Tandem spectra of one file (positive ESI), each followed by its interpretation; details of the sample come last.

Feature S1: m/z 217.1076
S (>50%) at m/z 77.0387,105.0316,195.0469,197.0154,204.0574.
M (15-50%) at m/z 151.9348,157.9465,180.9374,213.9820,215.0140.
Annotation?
No annotation. Retention time: 697 s.

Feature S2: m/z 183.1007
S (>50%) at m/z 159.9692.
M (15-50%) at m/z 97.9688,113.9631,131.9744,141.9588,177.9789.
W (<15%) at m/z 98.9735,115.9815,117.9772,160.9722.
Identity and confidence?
Likely inorganic or metal-containing ion. Retention time: 698 s.

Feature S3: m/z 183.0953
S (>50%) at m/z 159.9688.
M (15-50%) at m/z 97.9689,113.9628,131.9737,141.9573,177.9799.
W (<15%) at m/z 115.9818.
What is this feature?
Likely inorganic or metal-containing ion. Retention time: 701 s.

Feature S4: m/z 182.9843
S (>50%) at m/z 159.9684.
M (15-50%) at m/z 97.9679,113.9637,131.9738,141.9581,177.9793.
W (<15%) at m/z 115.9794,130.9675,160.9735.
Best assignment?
Likely inorganic or metal-containing ion. Retention time: 702 s.

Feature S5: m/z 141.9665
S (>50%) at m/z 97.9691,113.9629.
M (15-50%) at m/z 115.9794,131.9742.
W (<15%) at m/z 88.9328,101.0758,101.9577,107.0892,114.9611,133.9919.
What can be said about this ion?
Likely inorganic or metal-containing ion. Retention time: 707 s.

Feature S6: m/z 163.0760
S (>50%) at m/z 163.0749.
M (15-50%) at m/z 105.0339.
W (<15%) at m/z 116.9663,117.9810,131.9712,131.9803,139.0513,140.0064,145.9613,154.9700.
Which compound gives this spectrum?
Ion formula C10H11O2+; adduct and structure open. A better scan would help confirm this. Retention time: 715 s.

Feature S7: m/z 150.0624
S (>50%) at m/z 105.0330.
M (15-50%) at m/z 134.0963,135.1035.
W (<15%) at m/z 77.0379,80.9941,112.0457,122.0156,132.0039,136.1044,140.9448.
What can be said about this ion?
No annotation. Retention time: 718 s.

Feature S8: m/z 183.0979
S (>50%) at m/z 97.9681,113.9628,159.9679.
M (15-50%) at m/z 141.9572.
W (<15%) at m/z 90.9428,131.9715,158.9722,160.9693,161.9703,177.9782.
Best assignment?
Likely inorganic or metal-containing ion. Retention time: 724 s.

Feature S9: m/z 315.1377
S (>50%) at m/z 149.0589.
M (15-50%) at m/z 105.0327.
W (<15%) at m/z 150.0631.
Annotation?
Formula candidates: C14H23N2O4S+ (61% of fragment height). Retention time: 724 s.

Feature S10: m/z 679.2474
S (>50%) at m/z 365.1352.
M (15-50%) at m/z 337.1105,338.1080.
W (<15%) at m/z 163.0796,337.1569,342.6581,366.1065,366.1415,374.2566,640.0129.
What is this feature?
Ion formula probably C35H35N8O5S+. A better scan would help confirm this. Retention time: 724 s.
Ranked candidates for C35H34N8O5S [M+H]+: [C-]#[N+]C(=Cc1cc2c(s1)-c1ccc(N(C)CCOC(=O)NCc3ccc(COc4nc(N)nc5nc[nH]c45)cc3)cc1C2(C)C)C(=O)OC: 0.21; COC(=O)C(C#N)=Cc1cc2c(s1)-c1ccc(N(C)CCOC(=O)NCc3ccc(COc4nc(N)nc5nc[nH]c45)cc3)cc1C2(C)C: 0.08; something else: 0.71

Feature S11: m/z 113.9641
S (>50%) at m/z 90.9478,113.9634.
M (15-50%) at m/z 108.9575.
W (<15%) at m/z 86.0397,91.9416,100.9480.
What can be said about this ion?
Probably not a sample metabolite as such: iron adduct ion, FeC2H4NO+. Retention time: 730 s.

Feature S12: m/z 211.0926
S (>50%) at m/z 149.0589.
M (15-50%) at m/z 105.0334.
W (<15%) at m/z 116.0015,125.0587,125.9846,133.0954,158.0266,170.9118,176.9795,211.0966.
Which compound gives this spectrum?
Ion formula probably C9H16NaO4+. A better scan would help confirm this. Retention time: 732 s.

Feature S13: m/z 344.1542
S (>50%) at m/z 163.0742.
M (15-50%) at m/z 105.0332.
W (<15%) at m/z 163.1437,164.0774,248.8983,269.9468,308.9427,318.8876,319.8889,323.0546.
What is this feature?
Formula candidates: C12H26NO10+ (42% of fragment height). Retention time: 744 s.

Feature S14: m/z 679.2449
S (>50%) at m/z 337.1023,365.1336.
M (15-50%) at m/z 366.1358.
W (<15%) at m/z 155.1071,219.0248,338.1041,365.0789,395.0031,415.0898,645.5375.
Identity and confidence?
C35H35N8O5S+; most likely C35H34N8O5S as [M+H]+. No structure assigned. A better scan would help confirm this. Retention time: 746 s.
Ranked candidates for C35H34N8O5S [M+H]+: [C-]#[N+]C(=Cc1cc2c(s1)-c1ccc(N(C)CCOC(=O)NCc3ccc(COc4nc(N)nc5nc[nH]c45)cc3)cc1C2(C)C)C(=O)OC: 0.21; COC(=O)C(C#N)=Cc1cc2c(s1)-c1ccc(N(C)CCOC(=O)NCc3ccc(COc4nc(N)nc5nc[nH]c45)cc3)cc1C2(C)C: 0.09; something else: 0.70
Annotated peaks: m/z 155.1071 C9H15O2+

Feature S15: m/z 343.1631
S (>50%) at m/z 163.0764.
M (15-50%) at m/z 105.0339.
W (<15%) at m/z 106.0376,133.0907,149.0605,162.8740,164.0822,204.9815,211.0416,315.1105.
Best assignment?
Ion formula probably C19H23N2O4+. A better scan would help confirm this. Retention time: 749 s.

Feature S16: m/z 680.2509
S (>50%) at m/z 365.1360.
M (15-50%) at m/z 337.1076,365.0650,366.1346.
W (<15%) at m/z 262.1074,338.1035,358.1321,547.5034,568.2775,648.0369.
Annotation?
Ion formula probably C35H35N8O5S+. What was isolated is the M+1 isotope of that ion. Retention time: 753 s.

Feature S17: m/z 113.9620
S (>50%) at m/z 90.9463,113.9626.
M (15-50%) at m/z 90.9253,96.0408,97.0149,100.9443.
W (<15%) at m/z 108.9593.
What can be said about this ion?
Likely inorganic or metal-containing ion. A better scan would help confirm this. Retention time: 762 s.

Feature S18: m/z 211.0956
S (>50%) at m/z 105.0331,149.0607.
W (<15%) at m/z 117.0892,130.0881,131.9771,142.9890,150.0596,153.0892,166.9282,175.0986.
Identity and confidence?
Ion formula C11H15O4+; adduct and structure open. A better scan would help confirm this. Retention time: 762 s.

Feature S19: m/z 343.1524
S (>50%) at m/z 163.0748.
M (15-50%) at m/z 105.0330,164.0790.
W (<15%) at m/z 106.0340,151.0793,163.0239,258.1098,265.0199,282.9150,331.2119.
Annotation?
[M+H]+ of C20H22O5, probably Di(propylene glycol) dibenzoate, CC(COCC(C)OC(=O)c1ccccc1)OC(=O)c1ccccc1. A better scan would help confirm this. Retention time: 766 s.
Ranked candidates for C20H22O5 [M+H]+: Di(propylene glycol) dibenzoate, CC(COCC(C)OC(=O)c1ccccc1)OC(=O)c1ccccc1: 0.76; 2-(2-benzoyloxypropoxy)propyl benzoate, CC(COC(=O)c1ccccc1)OCC(C)OC(=O)c1ccccc1: 0.04; something else: 0.20
Annotated peaks: m/z 105.0330 C7H5O+ benzoyl; m/z 163.0748 C10H11O2+ (piece *CC(C)OC(=O)c1ccccc1)

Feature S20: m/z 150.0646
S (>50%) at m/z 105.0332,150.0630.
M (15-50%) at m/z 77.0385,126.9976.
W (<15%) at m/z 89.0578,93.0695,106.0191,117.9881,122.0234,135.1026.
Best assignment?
By mass alone: 77.0385 C6H5+. Retention time: 775 s.

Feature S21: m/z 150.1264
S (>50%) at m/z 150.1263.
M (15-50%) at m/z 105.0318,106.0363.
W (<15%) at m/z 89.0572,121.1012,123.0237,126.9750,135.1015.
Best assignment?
By mass alone: 135.1015 C6H15O3+, 121.1012 C9H13+. Retention time: 780 s.

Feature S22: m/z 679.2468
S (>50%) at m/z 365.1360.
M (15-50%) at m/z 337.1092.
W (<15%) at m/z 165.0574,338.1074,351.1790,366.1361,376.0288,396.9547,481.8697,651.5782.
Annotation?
Ion formula probably C35H35N8O5S+. A better scan would help confirm this. Retention time: 781 s.
Ranked candidates for C35H34N8O5S [M+H]+: [C-]#[N+]C(=Cc1cc2c(s1)-c1ccc(N(C)CCOC(=O)NCc3ccc(COc4nc(N)nc5nc[nH]c45)cc3)cc1C2(C)C)C(=O)OC: 0.16; COC(=O)C(C#N)=Cc1cc2c(s1)-c1ccc(N(C)CCOC(=O)NCc3ccc(COc4nc(N)nc5nc[nH]c45)cc3)cc1C2(C)C: 0.08; something else: 0.76
Annotated peaks: m/z 165.0574 C6H13O3S+; m/z 338.1074 C17H16N5OS+

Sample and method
Species: Homo sapiens
Instrument: maXis
Sample: material: feces
Project: Danone fermentation study
MassIVE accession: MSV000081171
